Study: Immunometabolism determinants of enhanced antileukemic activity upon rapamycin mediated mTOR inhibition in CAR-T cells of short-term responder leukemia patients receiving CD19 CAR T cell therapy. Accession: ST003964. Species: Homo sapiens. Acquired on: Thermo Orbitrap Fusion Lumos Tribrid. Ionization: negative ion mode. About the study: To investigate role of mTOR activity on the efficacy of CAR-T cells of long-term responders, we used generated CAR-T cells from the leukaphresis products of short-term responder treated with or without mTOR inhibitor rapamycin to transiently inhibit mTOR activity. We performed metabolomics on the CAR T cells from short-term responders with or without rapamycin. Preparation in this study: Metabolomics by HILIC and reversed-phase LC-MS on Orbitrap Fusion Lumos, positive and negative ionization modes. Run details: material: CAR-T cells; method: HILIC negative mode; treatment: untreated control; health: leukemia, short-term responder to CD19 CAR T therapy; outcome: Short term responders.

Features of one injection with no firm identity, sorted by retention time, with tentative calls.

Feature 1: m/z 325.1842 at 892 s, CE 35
m/z: 59.014 ab: 0.165 annotation: C2H3O2-; m/z: 78.959 ab: 0.135; m/z: 161.010 ab: 0.167; m/z: 170.004 ab: 0.083; m/z: 183.012 ab: 1.000 annotation: C8H7O3S-
m/z: 184.020 ab: 0.150 annotation: C8H8O3S-•; m/z: 197.028 ab: 0.134 annotation: C9H9O3S-; m/z: 309.978 ab: 0.061; m/z: 311.128 ab: 0.061; m/z: 325.184 ab: 0.834 annotation: precursor
Result: [M-H]- of C18H30O3S; a weak lead is 4-dodecan-6-ylbenzenesulfonic acid, CCCCCCC(CCCCC)c1ccc(S(=O)(=O)O)cc1 or something close to it.
Ranked candidates for C18H30O3S [M-H]-: 0.30 4-dodecan-3-ylbenzenesulfonic acid, CCCCCCCCCC(CC)c1ccc(S(=O)(=O)O)cc1; 0.09 4-dodecan-2-ylbenzenesulfonic acid, CCCCCCCCCCC(C)c1ccc(S(=O)(=O)O)cc1; 0.03 4-dodecan-6-ylbenzenesulfonic acid, CCCCCCC(CCCCC)c1ccc(S(=O)(=O)O)cc1; 0.03 4-(4,6,8-trimethylnonan-3-yl)benzenesulfonic acid, CCC(c1ccc(S(=O)(=O)O)cc1)C(C)CC(C)CC(C)C; 0.55 not listed

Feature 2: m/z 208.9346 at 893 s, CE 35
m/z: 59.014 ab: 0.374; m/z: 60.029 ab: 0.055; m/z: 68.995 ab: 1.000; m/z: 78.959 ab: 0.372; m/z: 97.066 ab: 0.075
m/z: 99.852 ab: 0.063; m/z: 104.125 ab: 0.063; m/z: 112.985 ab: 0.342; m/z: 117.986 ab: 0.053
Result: Formula: undetermined. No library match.

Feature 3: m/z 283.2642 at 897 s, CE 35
m/z: 50.073 ab: 0.030; m/z: 57.937 ab: 0.027; m/z: 59.014 ab: 0.348 annotation: C2H3O2-; m/z: 78.959 ab: 0.179; m/z: 119.924 ab: 0.027
m/z: 123.053 ab: 0.027; m/z: 200.785 ab: 0.027; m/z: 200.954 ab: 0.052; m/z: 201.025 ab: 0.090; m/z: 283.264 ab: 1.000 annotation: precursor
Result: [M-H]- of C18H36O2; a weak lead is stearic acid, CCCCCCCCCCCCCCCCCC(=O)O or something close to it.
Ranked candidates for C18H36O2 [M-H]-: 0.33 stearic acid, CCCCCCCCCCCCCCCCCC(=O)O; 0.67 not listed

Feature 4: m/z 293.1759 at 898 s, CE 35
m/z: 78.959 ab: 1.000; m/z: 96.960 ab: 0.141; m/z: 136.089 ab: 0.254 annotation: C9H12O-•; m/z: 192.115 ab: 0.190 annotation: C12H16O2-•; m/z: 193.159 ab: 0.326 annotation: C13H21O-
m/z: 210.909 ab: 0.158; m/z: 220.146 ab: 0.266 annotation: C14H20O2-•; m/z: 221.154 ab: 0.439 annotation: C14H21O2-; m/z: 232.924 ab: 0.118; m/z: 236.105 ab: 0.271 annotation: C13H16O4-•
Result: Ion C17H25O4-, likely [M-H]- of C17H26O4; structure open.
Ranked candidates for C17H26O4 [M-H]-: 0.26 CC(C)(C)C1=CC(O)(CCC(=O)O)C=C(C(C)(C)C)C1=O; 0.03 2-(3,5-ditert-butyl-4-hydroxyphenoxy)propanoic acid, CC(Oc1cc(C(C)(C)C)c(O)c(C(C)(C)C)c1)C(=O)O; 0.71 not listed

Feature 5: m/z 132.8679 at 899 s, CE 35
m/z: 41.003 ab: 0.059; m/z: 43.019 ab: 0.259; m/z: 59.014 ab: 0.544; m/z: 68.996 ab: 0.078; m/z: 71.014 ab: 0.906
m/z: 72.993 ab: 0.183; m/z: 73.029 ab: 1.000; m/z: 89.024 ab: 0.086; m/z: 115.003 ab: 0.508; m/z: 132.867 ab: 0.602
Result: Formula: undetermined. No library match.

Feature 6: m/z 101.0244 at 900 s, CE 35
m/z: 41.003 ab: 0.277 annotation: C2HO-; m/z: 41.026 ab: 0.104; m/z: 41.998 ab: 0.647; m/z: 57.034 ab: 1.000 annotation: C3H5O-; m/z: 58.030 ab: 0.121
m/z: 59.014 ab: 0.532 annotation: C2H3O2-; m/z: 60.017 ab: 0.346; m/z: 73.040 ab: 0.116; m/z: 101.024 ab: 0.244 annotation: precursor
Result: Ion formula C4H5O3-; adduct and structure open. A better scan would help confirm this.

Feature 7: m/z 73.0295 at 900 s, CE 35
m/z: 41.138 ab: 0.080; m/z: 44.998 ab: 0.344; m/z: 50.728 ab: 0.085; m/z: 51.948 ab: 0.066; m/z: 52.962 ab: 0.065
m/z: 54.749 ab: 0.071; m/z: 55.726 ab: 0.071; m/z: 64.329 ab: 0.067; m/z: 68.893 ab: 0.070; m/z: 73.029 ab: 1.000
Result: Ion formula C3H5O2-; adduct and structure open. May be an in-source fragment.

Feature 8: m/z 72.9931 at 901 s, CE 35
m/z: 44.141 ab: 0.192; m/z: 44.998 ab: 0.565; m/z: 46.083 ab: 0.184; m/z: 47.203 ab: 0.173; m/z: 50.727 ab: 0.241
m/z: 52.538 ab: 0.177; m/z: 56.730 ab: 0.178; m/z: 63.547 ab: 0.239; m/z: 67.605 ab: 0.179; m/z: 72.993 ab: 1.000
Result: Ion formula C2HO3-; adduct and structure open. May be an in-source fragment. The spectrum may be mixed.

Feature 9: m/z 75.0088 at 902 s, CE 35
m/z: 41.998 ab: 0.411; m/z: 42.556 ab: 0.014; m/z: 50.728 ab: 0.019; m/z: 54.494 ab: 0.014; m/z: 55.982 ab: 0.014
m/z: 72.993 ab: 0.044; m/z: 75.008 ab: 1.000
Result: Ion C2H3O3-, likely [M-H]- of C2H4O3; structure open.

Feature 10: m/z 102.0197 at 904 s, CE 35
m/z: 41.998 ab: 1.000 annotation: CNO-; m/z: 59.014 ab: 0.066 annotation: C2H3O2-
Result: Ion formula C3H4NO3-; adduct and structure open.

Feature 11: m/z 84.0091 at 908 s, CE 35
m/z: 40.019 ab: 1.000 annotation: C2H2N-; m/z: 41.014 ab: 0.091; m/z: 41.022 ab: 0.034; m/z: 41.998 ab: 0.061 annotation: CNO-
Result: [M-H]- of C3H3NO2; best candidate, uncertain: Cyanoacetic acid, N#CCC(=O)O.
Ranked candidates for C3H3NO2 [M-H]-: 0.61 Cyanoacetic acid, N#CCC(=O)O; 0.18 1H-azirine-2-carboxylic acid, O=C(O)C1=CN1; 0.21 not listed

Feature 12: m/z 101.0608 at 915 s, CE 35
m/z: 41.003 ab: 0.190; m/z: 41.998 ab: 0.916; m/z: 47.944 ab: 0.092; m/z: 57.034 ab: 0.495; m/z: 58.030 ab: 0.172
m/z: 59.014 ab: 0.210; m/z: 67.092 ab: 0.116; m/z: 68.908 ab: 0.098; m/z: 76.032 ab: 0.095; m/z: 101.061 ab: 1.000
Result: Ion C5H9O2-, likely [M-H]- of C5H10O2; structure open.

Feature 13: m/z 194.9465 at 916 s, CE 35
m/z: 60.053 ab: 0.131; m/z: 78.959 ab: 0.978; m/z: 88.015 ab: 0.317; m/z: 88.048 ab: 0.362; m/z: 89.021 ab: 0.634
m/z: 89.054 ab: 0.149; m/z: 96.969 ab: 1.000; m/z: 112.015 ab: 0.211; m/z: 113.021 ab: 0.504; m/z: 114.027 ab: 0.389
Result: The ion at 96.969 would be the monomer if this is a proton-bound dimer. Neutral losses: H3PO4 to 96.969. Formula: undetermined. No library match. The spectrum may be mixed.

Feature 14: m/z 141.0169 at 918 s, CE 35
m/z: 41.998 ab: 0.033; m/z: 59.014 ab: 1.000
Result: Probably not a sample metabolite as such: salt cluster ion, C4H6O4Na-.

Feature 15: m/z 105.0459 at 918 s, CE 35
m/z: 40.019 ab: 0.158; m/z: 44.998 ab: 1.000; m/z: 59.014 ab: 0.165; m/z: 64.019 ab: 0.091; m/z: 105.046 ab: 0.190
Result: Ion formula C6H5N2-; adduct and structure open. Another ion of the same compound would help confirm this. Much of the strong signal is not assigned to this ion.
